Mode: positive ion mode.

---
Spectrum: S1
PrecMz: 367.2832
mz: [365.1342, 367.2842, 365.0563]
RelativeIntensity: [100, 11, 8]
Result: Ion formula probably C20H40NaO4+. This ion alone may not settle the call. Much of the strong signal is not assigned to this ion. RT = 7.3 min

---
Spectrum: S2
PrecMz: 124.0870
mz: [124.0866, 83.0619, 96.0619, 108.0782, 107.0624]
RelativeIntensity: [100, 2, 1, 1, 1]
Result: The ion is C6H10N3+. RT = 7.3 min

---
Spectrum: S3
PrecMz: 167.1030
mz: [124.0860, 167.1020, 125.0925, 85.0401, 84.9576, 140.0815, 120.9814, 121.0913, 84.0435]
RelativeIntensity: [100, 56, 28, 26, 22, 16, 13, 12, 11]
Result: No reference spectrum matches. No formula scored well. Losses from the precursor: C2H2O to 125.0925. RT = 7.3 min

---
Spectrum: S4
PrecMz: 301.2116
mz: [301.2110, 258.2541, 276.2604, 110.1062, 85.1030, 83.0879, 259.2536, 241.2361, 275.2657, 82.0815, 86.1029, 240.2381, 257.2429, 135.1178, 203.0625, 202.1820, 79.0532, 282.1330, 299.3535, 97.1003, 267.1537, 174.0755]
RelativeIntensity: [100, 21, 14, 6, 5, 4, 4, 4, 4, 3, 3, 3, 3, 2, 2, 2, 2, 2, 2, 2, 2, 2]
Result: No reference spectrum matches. No formula scored well. By mass alone: 135.1178 C10H15+, 97.1003 C7H13+. RT = 7.5 min

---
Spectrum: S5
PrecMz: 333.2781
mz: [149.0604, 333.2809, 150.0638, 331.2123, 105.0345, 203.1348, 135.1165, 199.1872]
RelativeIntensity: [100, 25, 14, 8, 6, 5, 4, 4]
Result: Ion formula probably C22H37O2+. A better scan would help confirm this. Estimated probability 0.89. RT = 7.5 min.
Candidates for C22H36O2 [M+H]+, with the chance of each: Ganaxolone, CC(=O)C1CCC2C3CCC4CC(C)(O)CCC4(C)C3CCC12C: 0.06 | something else: 0.94
Assigned peaks: 105.0345 C7H5O+ | 135.1165 C10H15+ | 149.0604 C9H9O2+ | 333.2809 precursor

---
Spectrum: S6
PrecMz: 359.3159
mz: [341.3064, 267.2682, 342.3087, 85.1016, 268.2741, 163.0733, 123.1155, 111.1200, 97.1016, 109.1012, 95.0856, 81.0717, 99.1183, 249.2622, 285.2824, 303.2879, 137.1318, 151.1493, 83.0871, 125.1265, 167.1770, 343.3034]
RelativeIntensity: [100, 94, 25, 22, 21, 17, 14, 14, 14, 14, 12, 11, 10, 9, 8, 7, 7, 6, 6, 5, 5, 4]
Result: Likely the lipid MG 18:0 (C21H42O4, [M+H]+). Estimated probability 0.75. RT = 7.6 min.
Assigned peaks: 83.0871 C6H11+ | 85.1016 C6H13+ | 95.0856 C7H11+ | 97.1016 C7H13+ | 99.1183 C7H15+ | 109.1012 C8H13+ | 137.1318 C10H17+ | 151.1493 C11H19+ | 267.2682 C18H35O+ loss of C3H8O3 | 303.2879 C18H39O3+ loss of C3H4O | 341.3064 C21H41O3+ loss of H2O

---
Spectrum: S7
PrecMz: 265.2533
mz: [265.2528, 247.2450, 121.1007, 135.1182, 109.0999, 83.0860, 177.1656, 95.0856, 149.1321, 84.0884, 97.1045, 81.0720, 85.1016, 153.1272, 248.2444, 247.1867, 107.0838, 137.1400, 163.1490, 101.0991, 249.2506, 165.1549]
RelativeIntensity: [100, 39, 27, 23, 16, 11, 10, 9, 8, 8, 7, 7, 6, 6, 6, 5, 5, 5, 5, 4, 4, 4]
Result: The ion is C18H33O+. Estimated probability 1.00. RT = 7.6 min.
Assigned peaks: 83.0860 C6H11+ | 85.1016 C6H13+ | 95.0856 C7H11+ | 109.0999 C8H13+ | 121.1007 C9H13+ | 135.1182 C10H15+ | 149.1321 C11H17+ | 153.1272 C10H17O+ | 163.1490 C12H19+ | 177.1656 C13H21+ loss of C5H12O | 265.2528 precursor

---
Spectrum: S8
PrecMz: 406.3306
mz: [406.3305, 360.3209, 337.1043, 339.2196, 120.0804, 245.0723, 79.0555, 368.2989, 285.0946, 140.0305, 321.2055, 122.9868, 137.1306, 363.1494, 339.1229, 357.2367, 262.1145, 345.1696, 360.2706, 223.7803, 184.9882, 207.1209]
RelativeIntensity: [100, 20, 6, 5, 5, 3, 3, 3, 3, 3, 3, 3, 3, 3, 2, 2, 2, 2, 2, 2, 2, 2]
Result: The ion is C25H44NO3+. A better scan would help confirm this. RT = 7.6 min

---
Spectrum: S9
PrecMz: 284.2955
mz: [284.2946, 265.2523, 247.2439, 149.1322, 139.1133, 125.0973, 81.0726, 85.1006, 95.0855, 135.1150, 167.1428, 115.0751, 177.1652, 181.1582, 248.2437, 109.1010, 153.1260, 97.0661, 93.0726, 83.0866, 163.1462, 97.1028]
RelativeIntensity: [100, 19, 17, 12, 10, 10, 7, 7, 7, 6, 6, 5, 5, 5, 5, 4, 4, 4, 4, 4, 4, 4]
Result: The ion is C18H38NO+. RT = 7.6 min

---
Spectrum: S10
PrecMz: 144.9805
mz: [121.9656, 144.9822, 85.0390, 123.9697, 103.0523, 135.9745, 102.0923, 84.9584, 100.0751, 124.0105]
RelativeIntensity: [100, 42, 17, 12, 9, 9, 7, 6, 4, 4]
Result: Ion formula probably C2H7ClO3P+. A better scan would help confirm this. Much of the strong signal is not assigned to this ion. RT = 7.6 min

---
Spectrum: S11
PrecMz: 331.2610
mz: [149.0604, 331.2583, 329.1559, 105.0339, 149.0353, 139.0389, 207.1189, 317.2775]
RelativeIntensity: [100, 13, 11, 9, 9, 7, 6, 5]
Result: Ion formula probably C22H35O2+. A better scan would help confirm this. Estimated probability 0.71. RT = 7.7 min.
Assigned peaks: 105.0339 C7H5O+ | 149.0604 C9H9O2+

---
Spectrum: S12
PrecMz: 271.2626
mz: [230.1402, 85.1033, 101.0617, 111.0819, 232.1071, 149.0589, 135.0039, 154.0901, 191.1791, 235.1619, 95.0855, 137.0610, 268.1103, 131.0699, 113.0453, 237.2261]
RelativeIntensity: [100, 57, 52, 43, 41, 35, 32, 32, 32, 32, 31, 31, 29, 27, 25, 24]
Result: The ion is C17H35O2+. A better scan would help confirm this. RT = 7.8 min

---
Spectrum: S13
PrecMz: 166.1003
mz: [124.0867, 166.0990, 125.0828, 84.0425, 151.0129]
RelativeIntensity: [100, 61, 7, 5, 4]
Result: Ion C8H12N3O+, likely [M+H]+ of C8H11N3O; structure open. Estimated probability 0.85. RT = 7.8 min.
Assigned peaks: 124.0867 C6H10N3+ loss of C2H2O | 166.0990 precursor

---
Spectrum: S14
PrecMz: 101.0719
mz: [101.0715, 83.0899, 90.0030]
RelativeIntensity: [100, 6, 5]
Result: The ion is C4H9N2O+. A better scan would help confirm this. RT = 7.9 min

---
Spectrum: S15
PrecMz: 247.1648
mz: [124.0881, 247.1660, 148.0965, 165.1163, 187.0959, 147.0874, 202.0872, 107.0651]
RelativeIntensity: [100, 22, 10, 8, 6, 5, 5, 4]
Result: Ion formula probably C12H19N6+. A better scan would help confirm this. Estimated probability 0.87. RT = 7.9 min.
Assigned peaks: 124.0881 C6H10N3+ | 247.1660 precursor

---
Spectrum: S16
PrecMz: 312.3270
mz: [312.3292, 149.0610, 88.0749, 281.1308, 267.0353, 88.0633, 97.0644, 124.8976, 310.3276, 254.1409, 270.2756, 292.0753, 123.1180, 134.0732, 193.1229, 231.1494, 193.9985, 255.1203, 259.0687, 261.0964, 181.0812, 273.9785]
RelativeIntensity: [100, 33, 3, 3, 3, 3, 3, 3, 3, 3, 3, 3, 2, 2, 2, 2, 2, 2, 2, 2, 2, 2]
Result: Ion formula probably C20H42NO+. A better scan would help confirm this. RT = 7.9 min

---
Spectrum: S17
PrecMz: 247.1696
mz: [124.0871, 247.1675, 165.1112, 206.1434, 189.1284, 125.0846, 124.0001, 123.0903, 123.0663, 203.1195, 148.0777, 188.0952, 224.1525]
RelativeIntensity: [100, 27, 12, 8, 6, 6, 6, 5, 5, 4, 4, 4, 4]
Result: Ion formula probably C16H23O2+. A better scan would help confirm this. Estimated probability 0.88. RT = 8.0 min.
Assigned peaks: 189.1284 C13H17O+ loss of C3H6O | 247.1675 precursor

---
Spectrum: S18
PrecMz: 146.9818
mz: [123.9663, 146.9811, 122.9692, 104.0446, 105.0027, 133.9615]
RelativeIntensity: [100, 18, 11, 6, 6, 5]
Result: Likely inorganic or metal-containing ion. Estimated probability 0.80. RT = 8.0 min

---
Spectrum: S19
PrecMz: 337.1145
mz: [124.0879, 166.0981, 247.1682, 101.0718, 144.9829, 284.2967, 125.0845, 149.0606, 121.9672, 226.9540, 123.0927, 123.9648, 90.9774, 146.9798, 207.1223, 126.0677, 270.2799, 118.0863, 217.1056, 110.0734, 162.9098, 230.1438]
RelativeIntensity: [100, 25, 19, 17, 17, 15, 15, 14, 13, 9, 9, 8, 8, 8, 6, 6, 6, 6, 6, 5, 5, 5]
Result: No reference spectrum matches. No formula scored well. By mass alone: 123.0927 C7H11N2+, 118.0863 C5H12NO2+, 101.0718 C4H9N2O+. RT = 8.3 min

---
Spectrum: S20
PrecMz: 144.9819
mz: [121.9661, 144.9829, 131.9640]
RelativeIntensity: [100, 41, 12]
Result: Ion formula probably C5H2N2NaS+. A better scan would help confirm this. Much of the strong signal is not assigned to this ion. RT = 8.3 min

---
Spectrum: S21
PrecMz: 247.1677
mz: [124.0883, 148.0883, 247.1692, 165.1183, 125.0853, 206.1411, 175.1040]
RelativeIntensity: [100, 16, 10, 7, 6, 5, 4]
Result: Ion formula probably C16H23O2+. A better scan would help confirm this. Estimated probability 0.81. RT = 8.4 min

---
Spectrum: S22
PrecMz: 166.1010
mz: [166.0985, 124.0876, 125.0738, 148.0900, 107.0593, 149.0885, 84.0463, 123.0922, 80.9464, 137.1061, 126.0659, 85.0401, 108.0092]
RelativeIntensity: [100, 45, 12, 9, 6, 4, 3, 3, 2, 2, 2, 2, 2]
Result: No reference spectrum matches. No formula scored well. Losses from the precursor: H2O to 148.0900. RT = 8.4 min

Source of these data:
Species: Homo sapiens
Mass spectrometer: impact
Preparation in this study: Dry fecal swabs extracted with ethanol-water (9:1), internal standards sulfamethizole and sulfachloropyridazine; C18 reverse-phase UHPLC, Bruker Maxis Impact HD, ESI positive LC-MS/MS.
Extract: ethanol-water (9:1)
Method: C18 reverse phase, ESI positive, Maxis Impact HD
Material: feces
Time: day 12
Clinical group: healthy
Project: Malawi Legume Study
Keywords: Stool, metabolomics
